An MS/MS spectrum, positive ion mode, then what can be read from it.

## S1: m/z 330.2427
pic 330.243 intensité 100 [C21H32NO2+ precursor],
pic 156.102 intensité 34 [C8H14NO2+],
pic 238.180 intensité 15 [C14H24NO2+ (C7H8 lost)],
pic 138.091 intensité 10 [C8H12NO+],
pic 312.216 intensité 9,
pic 100.112 intensité 6 [C6H14N+],
pic 110.097 intensité 4 [C7H12N+],
pic 83.086 intensité 3 [C6H11+],
pic 139.075 intensité 3 [C8H11O2+],
pic 295.154 intensité 2
What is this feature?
Tentative composition C21H32NO2+. Retention time: 6.3 min.
Structure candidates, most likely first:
0.24 dydrogesterone, CC(=O)C1CCC2C3C=CC4=CC(=O)CCC4(C)C3CCC12C as [M+NH4]+
0.08 CC(=NO)C1=CCC2C3CC=C4CC(O)CCC4(C)C3CCC12C as [M+H]+
0.05 CC(=O)C1CCC2C3CCC4=CC(=O)CC(N)C4(C)C3CCC12C as [M+H]+
0.63 not listed

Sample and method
Source given for the study: environmental samples
MS platform: Q Exactive
Preparation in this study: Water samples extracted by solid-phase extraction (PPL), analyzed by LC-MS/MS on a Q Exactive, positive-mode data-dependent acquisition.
Setting: coral reef, Moorea
Material: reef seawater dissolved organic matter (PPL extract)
Extract: solid-phase extraction (PPL)
Study: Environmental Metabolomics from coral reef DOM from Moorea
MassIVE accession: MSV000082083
